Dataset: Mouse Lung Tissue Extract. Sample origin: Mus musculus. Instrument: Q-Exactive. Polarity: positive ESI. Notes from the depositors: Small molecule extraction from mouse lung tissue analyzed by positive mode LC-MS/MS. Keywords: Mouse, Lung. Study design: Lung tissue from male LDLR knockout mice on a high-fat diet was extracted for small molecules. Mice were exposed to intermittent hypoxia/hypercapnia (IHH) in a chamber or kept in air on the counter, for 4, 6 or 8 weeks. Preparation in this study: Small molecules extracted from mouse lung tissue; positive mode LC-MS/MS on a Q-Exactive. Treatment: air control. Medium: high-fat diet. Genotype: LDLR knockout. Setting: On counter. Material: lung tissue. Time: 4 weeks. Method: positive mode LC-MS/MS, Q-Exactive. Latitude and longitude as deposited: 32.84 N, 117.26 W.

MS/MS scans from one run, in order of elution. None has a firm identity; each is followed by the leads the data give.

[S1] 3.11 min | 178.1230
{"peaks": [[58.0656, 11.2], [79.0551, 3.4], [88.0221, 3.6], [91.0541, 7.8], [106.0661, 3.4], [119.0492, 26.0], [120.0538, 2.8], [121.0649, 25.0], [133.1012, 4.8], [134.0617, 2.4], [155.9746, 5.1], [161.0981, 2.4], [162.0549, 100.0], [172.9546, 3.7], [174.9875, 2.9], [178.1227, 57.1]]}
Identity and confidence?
Best ion formula, uncertain: C11H16NO+.

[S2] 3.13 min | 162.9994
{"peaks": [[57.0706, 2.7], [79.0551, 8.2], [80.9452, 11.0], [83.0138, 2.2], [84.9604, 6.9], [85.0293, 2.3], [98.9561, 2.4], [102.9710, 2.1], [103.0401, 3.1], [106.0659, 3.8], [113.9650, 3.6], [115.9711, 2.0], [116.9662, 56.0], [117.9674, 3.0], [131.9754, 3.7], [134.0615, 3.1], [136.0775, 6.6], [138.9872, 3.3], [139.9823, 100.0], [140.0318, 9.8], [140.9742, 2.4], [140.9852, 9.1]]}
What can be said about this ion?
Likely inorganic or metal-containing ion.

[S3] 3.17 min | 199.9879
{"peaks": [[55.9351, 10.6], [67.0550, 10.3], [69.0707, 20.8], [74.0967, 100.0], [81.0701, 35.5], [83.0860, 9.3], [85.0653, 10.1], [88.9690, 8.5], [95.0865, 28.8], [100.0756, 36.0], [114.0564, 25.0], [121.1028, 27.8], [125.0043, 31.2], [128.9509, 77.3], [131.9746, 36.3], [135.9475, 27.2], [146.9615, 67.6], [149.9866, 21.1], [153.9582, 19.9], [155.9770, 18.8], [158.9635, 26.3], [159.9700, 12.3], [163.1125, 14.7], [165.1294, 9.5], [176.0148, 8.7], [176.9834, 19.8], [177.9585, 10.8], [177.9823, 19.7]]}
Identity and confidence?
Likely inorganic or metal-containing ion.

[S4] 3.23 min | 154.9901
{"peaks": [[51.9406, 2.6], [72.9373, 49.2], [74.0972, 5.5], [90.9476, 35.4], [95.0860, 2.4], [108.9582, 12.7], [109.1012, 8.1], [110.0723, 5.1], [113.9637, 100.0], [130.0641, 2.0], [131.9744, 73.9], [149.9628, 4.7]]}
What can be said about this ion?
Likely inorganic or metal-containing ion.

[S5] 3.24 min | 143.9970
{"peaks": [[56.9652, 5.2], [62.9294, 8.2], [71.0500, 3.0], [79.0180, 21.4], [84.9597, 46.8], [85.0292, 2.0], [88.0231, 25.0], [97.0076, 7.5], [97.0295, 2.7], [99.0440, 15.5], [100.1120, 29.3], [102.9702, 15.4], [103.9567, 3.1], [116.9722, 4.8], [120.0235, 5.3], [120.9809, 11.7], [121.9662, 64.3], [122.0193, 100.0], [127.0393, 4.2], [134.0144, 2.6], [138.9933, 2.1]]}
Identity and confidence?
Fragments with one fitting formula: 79.0180 C5H3O+. No confident formula. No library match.

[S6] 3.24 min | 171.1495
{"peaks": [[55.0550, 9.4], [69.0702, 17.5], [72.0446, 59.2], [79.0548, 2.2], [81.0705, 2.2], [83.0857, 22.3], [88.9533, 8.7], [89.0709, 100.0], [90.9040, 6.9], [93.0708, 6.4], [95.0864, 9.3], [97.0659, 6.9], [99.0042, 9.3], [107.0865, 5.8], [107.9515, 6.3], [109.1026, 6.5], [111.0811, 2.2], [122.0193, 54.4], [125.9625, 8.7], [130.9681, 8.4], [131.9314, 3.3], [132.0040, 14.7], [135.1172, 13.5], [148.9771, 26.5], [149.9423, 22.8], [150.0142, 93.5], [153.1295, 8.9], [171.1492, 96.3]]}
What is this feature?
Composition C9H19N2O+; not identified further. This scan alone may not settle the call.

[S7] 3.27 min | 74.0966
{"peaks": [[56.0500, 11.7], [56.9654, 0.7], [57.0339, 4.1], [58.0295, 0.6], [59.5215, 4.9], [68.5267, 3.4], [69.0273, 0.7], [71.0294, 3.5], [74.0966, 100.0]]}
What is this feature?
Best ion formula, uncertain: C4H12N+. This scan alone may not settle the call.

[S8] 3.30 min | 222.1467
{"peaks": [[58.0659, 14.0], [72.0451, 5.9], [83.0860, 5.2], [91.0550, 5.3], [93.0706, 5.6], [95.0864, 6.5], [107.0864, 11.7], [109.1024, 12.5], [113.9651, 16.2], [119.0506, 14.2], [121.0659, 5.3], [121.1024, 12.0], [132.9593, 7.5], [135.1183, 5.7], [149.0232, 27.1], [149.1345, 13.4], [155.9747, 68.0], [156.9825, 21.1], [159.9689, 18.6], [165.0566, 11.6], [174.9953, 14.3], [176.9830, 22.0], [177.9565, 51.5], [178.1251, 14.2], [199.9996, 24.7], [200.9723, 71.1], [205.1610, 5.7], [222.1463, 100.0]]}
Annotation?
Best ion formula, uncertain: C11H21NNaO2+. Another ion of the same compound would help confirm this. Some main peaks are unassigned, so the spectrum may be mixed.

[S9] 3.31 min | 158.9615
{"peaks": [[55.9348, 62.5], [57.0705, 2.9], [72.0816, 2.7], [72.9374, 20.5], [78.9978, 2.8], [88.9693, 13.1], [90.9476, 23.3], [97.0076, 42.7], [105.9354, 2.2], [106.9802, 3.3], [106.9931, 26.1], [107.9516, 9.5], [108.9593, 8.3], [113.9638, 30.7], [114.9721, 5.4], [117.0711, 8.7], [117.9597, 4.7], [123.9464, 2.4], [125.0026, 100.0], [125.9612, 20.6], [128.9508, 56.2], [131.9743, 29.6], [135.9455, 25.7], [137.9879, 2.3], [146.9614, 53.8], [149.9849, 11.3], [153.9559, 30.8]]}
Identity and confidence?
Likely inorganic or metal-containing ion.

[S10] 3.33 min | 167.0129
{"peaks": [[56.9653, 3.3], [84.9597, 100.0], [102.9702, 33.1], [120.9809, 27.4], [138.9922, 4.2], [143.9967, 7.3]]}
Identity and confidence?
Likely inorganic or metal-containing ion.

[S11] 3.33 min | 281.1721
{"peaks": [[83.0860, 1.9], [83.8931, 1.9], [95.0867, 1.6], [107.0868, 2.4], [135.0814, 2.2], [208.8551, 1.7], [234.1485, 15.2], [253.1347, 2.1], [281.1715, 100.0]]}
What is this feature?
Best ion formula, uncertain: C14H26NaO4+. The call may need more than this one scan.

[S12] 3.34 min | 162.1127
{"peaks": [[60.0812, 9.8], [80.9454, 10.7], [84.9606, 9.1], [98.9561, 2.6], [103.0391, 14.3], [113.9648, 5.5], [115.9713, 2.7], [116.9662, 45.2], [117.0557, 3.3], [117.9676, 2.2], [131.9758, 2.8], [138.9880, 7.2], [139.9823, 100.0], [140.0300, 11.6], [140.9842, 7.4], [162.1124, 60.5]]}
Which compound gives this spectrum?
Composition C7H16NO3+; not identified further. Some main peaks are unassigned, so the spectrum may be mixed.

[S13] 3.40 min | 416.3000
{"peaks": [[55.0550, 6.7, "C4H7+"], [71.0865, 17.3, "C5H11+"], [79.0551, 7.8, "C6H7+"], [83.0500, 7.9, "C5H7O+"], [91.0552, 6.5, "C7H7+"], [93.0708, 14.7, "C7H9+"], [99.0814, 7.5, "C6H11O+"], [101.0610, 61.4, "C5H9O2+"], [111.0456, 61.2], [119.0875, 16.8], [121.0659, 14.4, "C8H9O+"], [129.0566, 49.1], [147.0676, 31.4], [163.1496, 6.3], [173.1352, 14.8], [181.0861, 50.6, "C10H13O3+"], [189.1673, 36.8], [191.1459, 21.5], [193.0883, 6.7], [211.0982, 12.5, "C11H15O4+"], [299.2061, 16.3], [317.2170, 100.0], [318.2149, 26.9], [335.2211, 58.2, "C20H31O4+"], [336.2289, 16.7, "C20H32O4+•"], [353.2317, 80.8, "C20H33O5+"], [354.2417, 22.2, "C20H34O5+•"], [374.1600, 8.6]]}
What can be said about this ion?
Best ion formula, uncertain: C22H42NO6+.

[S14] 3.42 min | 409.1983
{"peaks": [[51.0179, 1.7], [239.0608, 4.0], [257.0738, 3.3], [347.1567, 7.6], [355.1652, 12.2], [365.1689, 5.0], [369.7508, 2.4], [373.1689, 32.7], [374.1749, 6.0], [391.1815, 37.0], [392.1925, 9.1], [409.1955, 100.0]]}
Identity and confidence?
Composition C23H30NaO5+; not identified further. This scan alone may not settle the call.

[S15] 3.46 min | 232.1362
{"peaks": [[55.0550, 5.6, "C4H7+"], [58.9958, 16.5, "C2H3S+"], [67.0545, 34.2, "C5H7+"], [69.0702, 34.6, "C5H9+"], [76.0224, 14.6, "C2H6NS+"], [81.0706, 8.0, "C6H9+"], [84.9605, 9.1], [85.0289, 5.9, "C4H5O2+"], [86.9906, 17.8, "C3H3OS+"], [87.0266, 39.8, "C4H7S+"], [88.0223, 8.6, "C3H6NS+"], [101.0428, 15.7, "C5H9S+"], [105.0016, 6.4, "C3H5O2S+"], [109.1014, 35.3, "C8H13+"], [116.0543, 5.2], [128.1435, 98.8, "C8H18N+"], [143.0910, 5.3], [171.0575, 5.1], [186.1314, 31.2, "C10H20NS+"], [187.1371, 4.2], [210.9531, 9.2], [213.1714, 16.9], [215.1099, 93.3, "C11H19O2S+"], [216.1155, 9.3], [222.9475, 4.5], [228.9637, 7.6], [232.1362, 100.0, "precursor"]]}
What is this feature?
[M+H]+ of C11H21NO2S; best candidate, uncertain: 2-heptyl-1,3-thiazolidine-4-carboxylic acid, CCCCCCCC1NC(C(=O)O)CS1. Class: Carboxylic acids and derivatives.
Structure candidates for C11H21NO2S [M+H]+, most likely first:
  2-heptyl-1,3-thiazolidine-4-carboxylic acid, CCCCCCCC1NC(C(=O)O)CS1 (0.51)
  2-heptan-3-yl-1,3-thiazolidine-4-carboxylic acid, CCCCC(CC)C1NC(C(=O)O)CS1 (0.06)
  something else (0.43)

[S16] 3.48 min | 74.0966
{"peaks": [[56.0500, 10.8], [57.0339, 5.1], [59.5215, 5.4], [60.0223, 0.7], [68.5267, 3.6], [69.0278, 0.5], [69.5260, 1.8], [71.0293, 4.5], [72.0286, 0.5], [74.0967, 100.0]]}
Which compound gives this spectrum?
Best ion formula, uncertain: C4H12N+. This scan alone may not settle the call.

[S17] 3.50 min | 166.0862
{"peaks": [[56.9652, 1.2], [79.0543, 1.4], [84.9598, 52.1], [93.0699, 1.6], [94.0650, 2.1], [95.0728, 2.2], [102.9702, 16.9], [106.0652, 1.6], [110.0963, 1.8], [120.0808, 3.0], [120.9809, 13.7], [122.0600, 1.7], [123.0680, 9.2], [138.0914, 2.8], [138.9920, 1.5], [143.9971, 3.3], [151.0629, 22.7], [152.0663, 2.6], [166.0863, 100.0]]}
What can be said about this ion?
Likely formula C9H11NO2 ([M+H]+, ion C9H12NO2+).

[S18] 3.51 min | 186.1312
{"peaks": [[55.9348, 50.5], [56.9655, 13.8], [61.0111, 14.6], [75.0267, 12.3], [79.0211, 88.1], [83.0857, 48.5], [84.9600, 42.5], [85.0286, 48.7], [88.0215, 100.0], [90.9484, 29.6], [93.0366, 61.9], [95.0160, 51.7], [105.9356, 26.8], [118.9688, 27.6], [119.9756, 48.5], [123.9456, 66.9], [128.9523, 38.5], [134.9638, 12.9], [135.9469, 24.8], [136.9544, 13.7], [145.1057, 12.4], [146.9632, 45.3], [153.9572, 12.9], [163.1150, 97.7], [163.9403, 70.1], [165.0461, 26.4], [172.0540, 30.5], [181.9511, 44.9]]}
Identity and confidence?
Best ion formula, uncertain: C10H20NS+. May be an in-source fragment. Some main peaks are unassigned, so the spectrum may be mixed.

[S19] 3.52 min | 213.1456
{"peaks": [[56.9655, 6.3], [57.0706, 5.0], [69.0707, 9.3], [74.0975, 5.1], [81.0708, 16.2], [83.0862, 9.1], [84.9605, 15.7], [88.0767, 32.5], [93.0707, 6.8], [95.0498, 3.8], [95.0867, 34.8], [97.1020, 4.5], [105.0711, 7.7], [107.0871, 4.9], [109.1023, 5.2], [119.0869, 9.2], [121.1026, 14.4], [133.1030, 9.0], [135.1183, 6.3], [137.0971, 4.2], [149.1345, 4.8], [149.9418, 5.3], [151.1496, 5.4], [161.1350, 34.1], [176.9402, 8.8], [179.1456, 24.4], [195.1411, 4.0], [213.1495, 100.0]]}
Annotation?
Composition C12H21O3+; not identified further.
